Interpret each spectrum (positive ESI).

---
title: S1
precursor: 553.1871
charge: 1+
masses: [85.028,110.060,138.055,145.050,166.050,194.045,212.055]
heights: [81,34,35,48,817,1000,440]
ion: ["C4H5O2+",null,null,"C6H9O4+","C8H8NO3+","C9H8NO4+","C9H10NO5+"]
Tentatively DIBOA dihexose, COc1ccc2c(c1)OC(OC1OC(CO)C(O)C(OC3OC(CO)C(O)C(O)C3O)C1O)C(=O)N2O or a related isomer (C21H29NO15, [M+NH4]+). Class: Benzoxazines. Retention 1.8 min.
Chance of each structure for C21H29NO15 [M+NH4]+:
  DIBOA dihexose, COc1ccc2c(c1)OC(OC1OC(CO)C(O)C(OC3OC(CO)C(O)C(O)C3O)C1O)C(=O)N2O 26%
  COc1ccc2c(c1)OC(OC1OC(CO)C(O)C(O)C1O)C(=O)N2OC1OC(CO)C(O)C(O)C1O 13%
  COc1ccc2c(c1)OC(OC1OC(COC3OC(CO)C(O)C(O)C3O)C(O)C(O)C1O)C(=O)N2O (in silico) 5%
  COc1ccc2c(c1)OC(OC1OC(CO)C(OC3OC(CO)C(O)C(O)C3O)C(O)C1O)C(=O)N2O (in silico) 3%
  DIMBOA + O-Hex-Hex, COc1ccc2c(c1)OC(OC1OC(CO)C(O)C(O)C1OC1OC(CO)C(O)C(O)C1O)C(=O)N2O (in silico) 3%
  other 50%

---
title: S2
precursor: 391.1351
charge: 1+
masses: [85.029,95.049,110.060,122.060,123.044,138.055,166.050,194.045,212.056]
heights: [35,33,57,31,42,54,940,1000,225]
ion: [null,null,"C6H8NO+",null,"C7H7O2+","C7H8NO2+","C8H8NO3+","C9H8NO4+","C9H10NO5+"]
[M+NH4]+ of C15H19NO10; probably DIMBOA + O-Hex, COc1ccc2c(c1)OC(OC1OC(CO)C(O)C(O)C1O)C(=O)N2O or a near isomer. Class: Organooxygen compounds. Retention 2.0 min.
Chance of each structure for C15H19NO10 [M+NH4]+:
  DIMBOA + O-Hex, COc1ccc2c(c1)OC(OC1OC(CO)C(O)C(O)C1O)C(=O)N2O 90%
  other 10%

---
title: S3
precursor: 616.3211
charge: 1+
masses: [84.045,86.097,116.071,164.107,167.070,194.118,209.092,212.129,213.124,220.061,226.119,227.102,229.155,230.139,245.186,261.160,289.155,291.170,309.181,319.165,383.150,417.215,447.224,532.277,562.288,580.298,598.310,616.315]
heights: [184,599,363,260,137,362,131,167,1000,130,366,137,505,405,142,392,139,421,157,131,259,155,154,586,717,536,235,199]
ion: ["C4H6NO+","C5H12N+","C5H10NO2+","C10H14NO+","C9H11O3+","C11H16NO2+","C10H13N2O3+","C11H18NO3+","C10H17N2O3+",null,"C10H16N3O3+","C10H15N2O4+","C11H21N2O3+","C11H20NO4+","C12H25N2O3+","C15H21N2O2+","C16H21N2O3+","C16H23N2O3+","C16H25N2O4+","C17H23N2O4+",null,"C23H31NO6+•","C21H35O10+",null,"C27H40N5O8+","C27H42N5O9+","C27H44N5O10+","C27H46N5O11+ (precursor)"]
Tentative composition C27H46N5O11+. Retention 1.9 min.
Chance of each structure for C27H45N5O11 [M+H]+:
  CC(C)CC(NCC(=O)C(O)C(O)C(O)CO)C(=O)NC(CCC(N)=O)C(=O)N1CCCC1C(=O)N1CCCC1C(=O)O (in silico) 11%
  other 89%

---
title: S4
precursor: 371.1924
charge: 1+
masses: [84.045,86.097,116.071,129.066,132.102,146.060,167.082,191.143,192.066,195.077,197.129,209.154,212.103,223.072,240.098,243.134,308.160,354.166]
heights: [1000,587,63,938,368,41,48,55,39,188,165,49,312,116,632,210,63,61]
ion: ["C4H6NO+","C5H12N+","C5H10NO2+","C5H9N2O2+","C6H14NO2+","C9H8NO+","C8H11N2O2+","C13H19O+",null,"C9H11N2O3+","C10H17N2O2+","C13H21O2+","C9H14N3O3+","C10H11N2O4+","C10H14N3O4+","C11H19N2O4+","C15H22N3O4+","C16H24N3O6+"]
C16H27N4O6+; most likely C16H26N4O6 as [M+H]+. No structure assigned. Retention 1.9 min.
Chance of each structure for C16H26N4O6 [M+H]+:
  CC(C)CC(NC(=O)C(CCC(N)=O)NC(=O)C1CCC(=O)N1)C(=O)O (in silico) 9%
  CCC(C)C(NC(=O)C(CCC(N)=O)NC(=O)C1CCC(=O)N1)C(=O)O (in silico) 3%
  other 88%

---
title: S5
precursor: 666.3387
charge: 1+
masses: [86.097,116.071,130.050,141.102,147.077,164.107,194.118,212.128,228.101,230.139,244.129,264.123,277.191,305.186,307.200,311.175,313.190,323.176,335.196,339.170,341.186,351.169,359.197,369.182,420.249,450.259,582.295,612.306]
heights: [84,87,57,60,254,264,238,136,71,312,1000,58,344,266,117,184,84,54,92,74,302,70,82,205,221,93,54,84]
Fragments with one fitting formula: 164.107 C10H14NO+, 147.077 C5H11N2O3+, 141.102 C7H13N2O+, 130.050 C5H8NO3+, 116.071 C5H10NO2+, 86.097 C5H12N+. Retention 2.0 min.

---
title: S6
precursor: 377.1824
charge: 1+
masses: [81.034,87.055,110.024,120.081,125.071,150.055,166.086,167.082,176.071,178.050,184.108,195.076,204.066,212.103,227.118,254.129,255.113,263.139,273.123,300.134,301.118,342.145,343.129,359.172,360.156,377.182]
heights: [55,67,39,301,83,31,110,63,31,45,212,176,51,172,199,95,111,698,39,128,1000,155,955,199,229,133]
ion: ["C5H5O+","C3H7N2O+",null,"C8H10N+","C6H9N2O+",null,"C9H12NO2+","C8H11N2O2+",null,"C9H8NO3+","C8H14N3O2+","C9H11N2O3+","C11H10NO3+","C9H14N3O3+","C14H15N2O+","C15H16N3O+","C15H15N2O2+","C14H19N2O3+",null,"C16H18N3O3+","C16H17N2O4+","C18H20N3O4+",null,"C18H23N4O4+","C18H22N3O5+","C18H25N4O5+ (precursor)"]
Tentatively Asn-Pro-Phe, NC(=O)CC(N)C(=O)N1CCCC1C(=O)NC(Cc1ccccc1)C(=O)O or a related isomer (C18H24N4O5, [M+H]+). Retention 1.9 min.
Chance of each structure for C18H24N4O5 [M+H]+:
  Asn-Pro-Phe, NC(=O)CC(N)C(=O)N1CCCC1C(=O)NC(Cc1ccccc1)C(=O)O 60%
  other 40%

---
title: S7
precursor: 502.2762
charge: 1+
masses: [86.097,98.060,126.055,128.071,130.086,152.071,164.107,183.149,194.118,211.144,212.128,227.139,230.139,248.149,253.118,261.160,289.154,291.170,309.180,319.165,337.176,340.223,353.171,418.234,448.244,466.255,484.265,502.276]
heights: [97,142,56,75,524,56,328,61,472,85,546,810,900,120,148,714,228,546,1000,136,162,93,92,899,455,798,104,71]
ion: ["C5H12N+","C5H8NO+","C6H8NO2+","C6H10NO2+","C6H12NO2+","C8H10NO2+","C10H14NO+","C10H19N2O+","C11H16NO2+","C11H19N2O2+","C11H18NO3+","C11H19N2O3+","C11H20NO4+","C11H22NO5+","C12H17N2O4+","C15H21N2O2+",null,"C16H23N2O3+","C16H25N2O4+",null,"C17H25N2O5+","C17H30N3O4+","C17H25N2O6+","C22H32N3O5+","C23H34N3O6+","C23H36N3O7+","C23H38N3O8+","C23H40N3O9+ (precursor)"]
Tentative composition C23H40N3O9+. Retention 2.0 min.

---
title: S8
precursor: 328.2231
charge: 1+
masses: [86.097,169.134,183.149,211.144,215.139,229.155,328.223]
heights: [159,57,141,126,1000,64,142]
ion: ["C5H12N+","C9H17N2O+","C10H19N2O+","C11H19N2O2+","C10H19N2O3+","C11H21N2O3+","C16H30N3O4+ (precursor)"]
Tentatively CCC(C)C(NC(=O)C1CCCN1C(=O)C(N)C(C)C)C(=O)O or a related isomer (C16H29N3O4, [M+H]+). Retention 1.9 min.
Chance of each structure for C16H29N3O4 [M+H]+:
  Ile-Pro-Val, CCC(C)C(N)C(=O)N1CCCC1C(=O)NC(C(=O)O)C(C)C 28%
  Leu-Pro-Val, CC(C)CC(N)C(=O)N1CCCC1C(=O)NC(C(=O)O)C(C)C 14%
  Diprotin B, CC(C)CC(NC(=O)C1CCCN1C(=O)C(N)C(C)C)C(=O)O 8%
  CCC(C)C(NC(=O)C1CCCN1C(=O)C(N)C(C)C)C(=O)O 6%
  other 44%

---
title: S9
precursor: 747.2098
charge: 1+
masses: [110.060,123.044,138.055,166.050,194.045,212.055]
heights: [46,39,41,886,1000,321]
ion: ["C6H8NO+",null,"C7H8NO2+","C8H8NO3+","C9H8NO4+","C9H10NO5+"]
Tentative composition C30H39N2O20+. Class: Organooxygen compounds. Retention 2.0 min.
Chance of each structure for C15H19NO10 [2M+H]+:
  DIMBOA + O-Hex, COc1ccc2c(c1)OC(OC1OC(CO)C(O)C(O)C1O)C(=O)N2O 30%
  other 70%

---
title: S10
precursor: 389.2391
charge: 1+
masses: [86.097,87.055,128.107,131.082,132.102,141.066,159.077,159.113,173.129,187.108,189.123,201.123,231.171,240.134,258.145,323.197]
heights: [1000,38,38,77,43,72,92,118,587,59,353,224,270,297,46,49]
ion: ["C5H12N+",null,null,"C5H11N2O2+","C6H14NO2+","C6H9N2O2+","C6H11N2O3+","C7H15N2O2+","C8H17N2O2+","C8H15N2O3+","C8H17N2O3+","C9H17N2O3+","C11H23N2O3+","C11H18N3O3+","C11H20N3O4+",null]
C17H33N4O6+; most likely C17H32N4O6 as [M+H]+. No structure assigned. Retention 1.9 min.

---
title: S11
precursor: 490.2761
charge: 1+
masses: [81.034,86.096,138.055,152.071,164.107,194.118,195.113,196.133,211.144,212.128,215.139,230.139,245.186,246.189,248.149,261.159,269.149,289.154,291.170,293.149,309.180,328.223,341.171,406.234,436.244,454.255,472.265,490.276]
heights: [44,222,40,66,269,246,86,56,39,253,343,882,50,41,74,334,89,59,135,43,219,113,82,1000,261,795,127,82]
ion: ["C5H5O+","C5H12N+",null,"C8H10NO2+","C10H14NO+","C11H16NO2+","C10H15N2O2+","C11H18NO2+",null,"C11H18NO3+","C10H19N2O3+","C11H20NO4+","C12H25N2O3+",null,"C11H22NO5+","C15H21N2O2+","C13H21N2O4+",null,null,null,"C16H25N2O4+","C16H30N3O4+","C16H25N2O6+","C21H32N3O5+","C22H34N3O6+","C22H36N3O7+","C22H38N3O8+","C22H40N3O9+ (precursor)"]
C22H40N3O9+; most likely C22H39N3O9 as [M+H]+. No structure assigned. Class: Carboxylic acids and derivatives. Retention 1.9 min.

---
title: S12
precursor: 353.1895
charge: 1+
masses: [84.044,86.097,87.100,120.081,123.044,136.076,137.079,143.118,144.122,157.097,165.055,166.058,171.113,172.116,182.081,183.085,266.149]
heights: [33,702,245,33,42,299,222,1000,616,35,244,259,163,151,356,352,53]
Fragments with one fitting formula: 143.118 C7H15N2O+, 136.076 C8H10NO+, 86.097 C5H12N+. Often a marker: 136.076 (tyrosine immonium), 86.097 (leucine or isoleucine immonium); isomers are possible. Retention 1.9 min.

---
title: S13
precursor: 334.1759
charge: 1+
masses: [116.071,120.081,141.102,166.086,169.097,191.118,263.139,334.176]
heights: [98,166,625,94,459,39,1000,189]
ion: ["C5H10NO2+","C8H10N+","C7H13N2O+","C9H12NO2+","C8H13N2O2+",null,"C14H19N2O3+","C17H24N3O4+ (precursor)"]
[M+H]+ of C17H23N3O4; probably Ala-Pro-Phe, CC(N)C(=O)N1CCCC1C(=O)NC(Cc1ccccc1)C(=O)O or a near isomer. Retention 1.9 min.
Chance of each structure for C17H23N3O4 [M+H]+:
  Ala-Pro-Phe, CC(N)C(=O)N1CCCC1C(=O)NC(Cc1ccccc1)C(=O)O 74%
  other 26%

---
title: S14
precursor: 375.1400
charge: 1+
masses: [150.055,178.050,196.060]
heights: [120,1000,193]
ion: ["C8H8NO2+","C9H8NO3+","C9H10NO4+"]
Tentatively HMBOA + O-Hex, COc1ccc2c(c1)OC(OC1OC(CO)C(O)C(O)C1O)C(=O)N2 or a related isomer (C15H19NO9, [M+NH4]+). Retention 2.0 min.
Chance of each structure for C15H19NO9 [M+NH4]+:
  HMBOA + O-Hex, COc1ccc2c(c1)OC(OC1OC(CO)C(O)C(O)C1O)C(=O)N2 70%
  CON1C(=O)C(OC2OC(CO)C(O)C(O)C2O)Oc2ccccc21 5%
  COc1ccc2c(c1)OC(C1OC(CO)C(O)C(O)C1O)C(=O)N2O 4%
  other 21%

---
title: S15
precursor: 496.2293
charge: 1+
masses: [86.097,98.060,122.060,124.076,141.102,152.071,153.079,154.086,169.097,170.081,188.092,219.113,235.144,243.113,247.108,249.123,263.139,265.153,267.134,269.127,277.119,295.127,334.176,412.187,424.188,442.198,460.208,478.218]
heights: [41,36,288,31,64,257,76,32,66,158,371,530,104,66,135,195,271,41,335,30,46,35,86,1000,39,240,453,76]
Losses from the precursor: 2 H2O to 460.208, 3 H2O to 442.198. Fragments with one fitting formula: 170.081 C8H12NO3+, 152.071 C8H10NO2+, 141.102 C7H13N2O+. Tentative formulas, best first: C23H34N3O9+ (score 0.39, explains 100%). Retention 1.9 min.

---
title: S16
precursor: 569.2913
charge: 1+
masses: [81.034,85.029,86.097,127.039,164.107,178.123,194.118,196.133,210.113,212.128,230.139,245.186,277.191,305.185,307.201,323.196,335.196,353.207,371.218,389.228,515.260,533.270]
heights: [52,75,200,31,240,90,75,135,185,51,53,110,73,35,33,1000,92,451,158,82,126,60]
ion: ["C5H5O+","C4H5O2+","C5H12N+",null,"C10H14NO+","C11H16NO+","C11H16NO2+","C11H18NO2+","C11H16NO3+","C11H18NO3+",null,"C12H25N2O3+","C16H25N2O2+",null,null,"C17H27N2O4+","C18H27N2O4+",null,null,null,null,null]
Tentative composition C23H42N6NaO9+. Another ion of the same compound would help confirm this. Retention 1.9 min.

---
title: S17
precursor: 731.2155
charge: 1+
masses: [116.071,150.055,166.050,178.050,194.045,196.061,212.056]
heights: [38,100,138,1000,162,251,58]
Tentative formulas, best first: C30H39N2O19+ (score 0.13, explains 100%). Retention 2.0 min.

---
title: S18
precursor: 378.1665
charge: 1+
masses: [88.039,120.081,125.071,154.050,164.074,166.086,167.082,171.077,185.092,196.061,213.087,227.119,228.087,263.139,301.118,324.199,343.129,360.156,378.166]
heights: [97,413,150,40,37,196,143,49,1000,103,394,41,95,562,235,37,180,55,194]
ion: ["C3H6NO2+","C8H10N+","C6H9N2O+","C7H8NO3+",null,"C9H12NO2+","C8H11N2O2+","C7H11N2O3+","C8H13N2O3+","C9H10NO4+","C9H13N2O4+","C14H15N2O+","C10H14NO5+","C14H19N2O3+","C16H17N2O4+",null,"C18H19N2O5+","C18H22N3O5+","C18H24N3O6+ (precursor)"]
Tentatively Asp-Pro-Phe, NC(CC(=O)O)C(=O)N1CCCC1C(=O)NC(Cc1ccccc1)C(=O)O or a related isomer (C18H23N3O6, [M+H]+). Class: Polypeptides. Retention 2.0 min.
Chance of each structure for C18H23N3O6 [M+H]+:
  Asp-Pro-Phe, NC(CC(=O)O)C(=O)N1CCCC1C(=O)NC(Cc1ccccc1)C(=O)O 54%
  other 46%

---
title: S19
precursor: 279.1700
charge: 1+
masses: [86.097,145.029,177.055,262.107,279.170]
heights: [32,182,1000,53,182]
ion: [null,"C9H5O2+","C10H9O3+",null,"C15H23N2O3+ (precursor)"]
Tentatively Feruloylcadaverine, COc1cc(C=CC(=O)NCCCCCN)ccc1O (C15H22N2O3, [M+H]+). Class: Cinnamic acids and derivatives. Retention 1.9 min.
Chance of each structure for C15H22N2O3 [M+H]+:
  Feruloylcadaverine, COc1cc(C=CC(=O)NCCCCCN)ccc1O 62%
  other 38%

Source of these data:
Sample origin: Zea mays, Bacillus subtilis
Instrument: Q-Exactive
Study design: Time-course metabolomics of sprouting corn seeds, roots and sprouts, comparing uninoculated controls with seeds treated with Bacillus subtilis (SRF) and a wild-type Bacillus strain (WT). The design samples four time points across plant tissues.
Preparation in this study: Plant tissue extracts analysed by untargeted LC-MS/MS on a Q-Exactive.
Time: time point T4
Material: seed
Dataset: Corn Time Laps II
Repository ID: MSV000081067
